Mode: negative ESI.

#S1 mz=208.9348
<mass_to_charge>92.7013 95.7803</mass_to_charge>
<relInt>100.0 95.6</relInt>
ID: Best ion formula, uncertain: C5H3Cl2N2OS-. This scan alone may not settle the call. Much of the strong signal is not assigned to this ion. RT 951 s. Energy setting: 77.

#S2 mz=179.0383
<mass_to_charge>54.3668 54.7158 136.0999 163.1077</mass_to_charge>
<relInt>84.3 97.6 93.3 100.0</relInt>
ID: Likely inorganic or metal-containing ion. This scan alone may not settle the call. Confidence 0.78. RT 952 s. Energy setting: 77.

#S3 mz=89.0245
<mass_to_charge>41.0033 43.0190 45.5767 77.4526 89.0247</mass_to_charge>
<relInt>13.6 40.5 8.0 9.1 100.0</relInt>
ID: Composition C3H5O3-; not identified further. Confidence 1.00. RT 952 s. Energy setting: 77.
Annotated peaks: 89.0247 C3H5O3- precursor; 43.0190 C2H3O- loss of CH2O2; 41.0033 C2HO- loss of CH4O2

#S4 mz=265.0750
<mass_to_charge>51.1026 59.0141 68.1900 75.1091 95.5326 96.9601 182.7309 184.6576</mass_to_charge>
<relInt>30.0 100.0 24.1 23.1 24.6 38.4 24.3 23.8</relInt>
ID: Best ion formula, uncertain: C10H17O6S-. Much of the strong signal is not assigned to this ion. RT 952 s. Energy setting: 77.

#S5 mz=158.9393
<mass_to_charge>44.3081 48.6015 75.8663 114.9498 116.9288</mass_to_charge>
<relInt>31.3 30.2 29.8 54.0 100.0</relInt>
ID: Likely metal adduct ion. This scan alone may not settle the call. Confidence 0.80. RT 952 s. Energy setting: 77.

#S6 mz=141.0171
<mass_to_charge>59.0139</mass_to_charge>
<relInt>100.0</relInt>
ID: Best ion formula, uncertain: C4H6NaO4-. Another ion of the same compound would help confirm this. Confidence 0.84. RT 953 s. Energy setting: 77.
Annotated peaks: 59.0139 C2H3O2- loss of C2H3NaO2

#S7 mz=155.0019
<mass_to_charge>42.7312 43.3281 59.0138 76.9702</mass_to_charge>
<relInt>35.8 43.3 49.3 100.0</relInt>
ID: Best ion formula, uncertain: C3H7O5S-. Confidence 0.72. RT 954 s. Energy setting: 77.
Candidates, with the chance of each: LLQ, O=S(=O)(O)CC(O)CO as [M-H]- (0.06); methyl hydroxymethanesulfinate, COS(=O)CO as [M+HCOO]- (0.04); 1,2,3-trihydroxypropane-1-sulfinic acid, O=S(O)C(O)C(O)CO as [M-H]- (0.04); none of these (0.86)
Annotated peaks: 76.9702 CHO2S- loss of C2H6O3; 59.0138 C2H3O2- loss of CH4O3S

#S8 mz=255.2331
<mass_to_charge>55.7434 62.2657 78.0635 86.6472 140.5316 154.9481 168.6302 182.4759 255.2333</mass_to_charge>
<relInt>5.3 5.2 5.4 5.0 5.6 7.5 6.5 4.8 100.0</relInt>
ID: Composition C16H31O2-; not identified further. This scan alone may not settle the call. RT 954 s. Energy setting: 77.

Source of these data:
Organism or sample type: Escherichia coli
Mass spectrometer: Thermo Orbitrap Exploris 240
Material: bacterial cell pellet
Strain: clinical isolate
Time: 4 h
Treatment: untreated growth control
Study: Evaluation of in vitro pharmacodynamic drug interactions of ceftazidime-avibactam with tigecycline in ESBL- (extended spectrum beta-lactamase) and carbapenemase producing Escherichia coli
